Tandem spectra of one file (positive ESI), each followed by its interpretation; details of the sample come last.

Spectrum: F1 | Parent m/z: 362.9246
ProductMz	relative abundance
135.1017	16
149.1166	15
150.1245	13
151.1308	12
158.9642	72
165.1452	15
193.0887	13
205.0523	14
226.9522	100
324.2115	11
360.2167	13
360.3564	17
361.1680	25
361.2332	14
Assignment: Likely inorganic or metal-containing ion. This scan alone may not settle the call. (p = 0.72). Observed at 14.4 min.

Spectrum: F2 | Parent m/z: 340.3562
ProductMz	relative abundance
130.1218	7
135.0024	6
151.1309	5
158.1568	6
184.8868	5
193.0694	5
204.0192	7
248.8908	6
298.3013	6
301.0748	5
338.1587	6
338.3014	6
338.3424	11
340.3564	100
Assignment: Best ion formula, uncertain: C22H46NO+. This scan alone may not settle the call. Observed at 13.9 min.

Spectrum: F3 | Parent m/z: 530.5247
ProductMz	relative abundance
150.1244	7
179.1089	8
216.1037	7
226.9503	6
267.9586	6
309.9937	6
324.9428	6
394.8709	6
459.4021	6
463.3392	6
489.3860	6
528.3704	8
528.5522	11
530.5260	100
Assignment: Best ion formula, uncertain: C34H69NNaO+. Another ion of the same compound would help confirm this. Observed at 14.0 min.

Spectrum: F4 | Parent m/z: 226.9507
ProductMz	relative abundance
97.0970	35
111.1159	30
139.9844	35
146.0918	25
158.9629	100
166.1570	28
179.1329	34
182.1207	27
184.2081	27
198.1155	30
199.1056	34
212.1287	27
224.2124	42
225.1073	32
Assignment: Not annotated. Observed at 13.9 min.

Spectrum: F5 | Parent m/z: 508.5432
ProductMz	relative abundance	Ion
99.0849	1
135.0024	1
256.2634	13	C16H34NO+
257.2668	1
270.3090	1
284.2943	8	C18H38NO+
285.2994	1
312.3301	1
313.3214	1
340.3573	1	C22H46NO+
421.2129	1
469.3308	2
505.4722	1
508.5456	100	precursor
Assignment: Best ion formula, uncertain: C34H70NO+. (p = 0.65). Observed at 14.1 min.
Possible structures for C34H69NO [M+H]+ (probability): N-octadecylhexadecanamide, CCCCCCCCCCCCCCCCCCNC(=O)CCCCCCCCCCCCCCC 0.40; N-hexadecyloctadecanamide, CCCCCCCCCCCCCCCCCC(=O)NCCCCCCCCCCCCCCCC 0.16; something else 0.44

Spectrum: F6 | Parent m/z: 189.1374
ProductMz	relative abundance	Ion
91.0587	6
121.9652	5
133.0945	5
134.0963	35	C9H12N+ (C3H5N lost)
135.0977	16
148.1064	5
149.1205	35
150.1239	5
159.0905	6	C10H11N2+ (C2H6 lost)
172.1126	4	C12H14N+ (NH3 lost)
173.1098	6
175.1362	5
176.1358	4
189.1388	100	precursor
Assignment: Composition C12H17N2+; not identified further. This scan alone may not settle the call. (p = 0.95). Observed at 14.4 min.

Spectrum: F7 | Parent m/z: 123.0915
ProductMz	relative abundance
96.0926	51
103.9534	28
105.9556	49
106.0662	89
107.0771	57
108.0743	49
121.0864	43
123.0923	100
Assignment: Composition C7H11N2+; not identified further. This scan alone may not settle the call. Observed at 14.5 min.

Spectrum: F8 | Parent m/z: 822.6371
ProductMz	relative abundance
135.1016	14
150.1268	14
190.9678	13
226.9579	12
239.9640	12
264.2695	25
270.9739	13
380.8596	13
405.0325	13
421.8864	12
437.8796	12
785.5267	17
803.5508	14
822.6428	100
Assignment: Best ion formula, uncertain: C46H89NNaO9+. Another ion of the same compound would help confirm this. Observed at 14.0 min.

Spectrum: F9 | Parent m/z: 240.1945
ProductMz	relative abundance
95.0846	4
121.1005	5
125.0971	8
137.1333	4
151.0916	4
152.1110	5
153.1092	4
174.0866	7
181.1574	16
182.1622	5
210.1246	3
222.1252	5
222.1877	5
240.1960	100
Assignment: Best ion formula, uncertain: C14H26NO2+. This scan alone may not settle the call. Observed at 14.5 min.

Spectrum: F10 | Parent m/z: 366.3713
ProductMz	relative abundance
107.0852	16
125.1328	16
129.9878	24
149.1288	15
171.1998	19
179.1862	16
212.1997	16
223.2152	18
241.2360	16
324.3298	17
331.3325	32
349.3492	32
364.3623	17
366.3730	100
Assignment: Best ion formula, uncertain: C24H48NO+. This scan alone may not settle the call. Observed at 13.9 min.

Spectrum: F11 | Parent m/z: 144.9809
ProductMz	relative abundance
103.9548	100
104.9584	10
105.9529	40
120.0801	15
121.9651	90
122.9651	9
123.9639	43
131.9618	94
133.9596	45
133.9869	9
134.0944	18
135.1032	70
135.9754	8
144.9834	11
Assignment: Likely inorganic or metal-containing ion. (p = 0.80). Observed at 14.2 min.

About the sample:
Organism: Streptococcus vestibularis
MS platform: maXis
Sample: material: biofilm extract
Title: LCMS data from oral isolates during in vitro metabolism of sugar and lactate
Keywords: oral bacteria
